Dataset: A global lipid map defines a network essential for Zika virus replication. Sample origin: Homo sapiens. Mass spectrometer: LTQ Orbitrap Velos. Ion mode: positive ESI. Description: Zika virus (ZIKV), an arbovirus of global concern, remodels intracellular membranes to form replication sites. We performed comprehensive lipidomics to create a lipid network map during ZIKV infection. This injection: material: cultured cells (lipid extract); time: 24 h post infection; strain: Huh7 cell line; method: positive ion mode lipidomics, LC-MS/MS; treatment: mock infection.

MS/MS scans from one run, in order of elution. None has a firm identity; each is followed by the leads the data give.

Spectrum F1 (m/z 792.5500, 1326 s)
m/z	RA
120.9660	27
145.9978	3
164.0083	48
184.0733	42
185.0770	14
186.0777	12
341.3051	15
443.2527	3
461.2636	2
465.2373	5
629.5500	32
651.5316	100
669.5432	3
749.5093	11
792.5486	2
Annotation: Tentative composition C43H80NNaO8P+. Class: Glycerophospholipids. Estimated probability 0.82.
Peaks:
  164.0083: C2H8NNaO4P+
  341.3051: C21H41O3+
  465.2373: C23H39NaO6P+
  651.5316: C41H72NaO4+
  749.5093: C41H75NaO8P+ (C2H5N lost)
  792.5486: precursor

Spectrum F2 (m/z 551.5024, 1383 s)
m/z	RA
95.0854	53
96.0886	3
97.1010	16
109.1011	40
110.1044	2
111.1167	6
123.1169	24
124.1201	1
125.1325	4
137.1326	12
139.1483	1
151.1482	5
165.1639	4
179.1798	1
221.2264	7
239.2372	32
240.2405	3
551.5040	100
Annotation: Composition C35H67O4+; not identified further. Class: Glycerolipids. Estimated probability 1.00.
Peaks:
  95.0854: C7H11+
  97.1010: C7H13+
  109.1011: C8H13+
  111.1167: C8H15+
  123.1169: C9H15+
  125.1325: C9H17+
  137.1326: C10H17+
  151.1482: C11H19+
  165.1639: C12H21+
  221.2264: C16H29+
  239.2372: C16H31O+
  551.5040: precursor

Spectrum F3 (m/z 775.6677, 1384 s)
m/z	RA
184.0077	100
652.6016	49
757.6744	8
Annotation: Tentative composition C44H92N2O6P+.
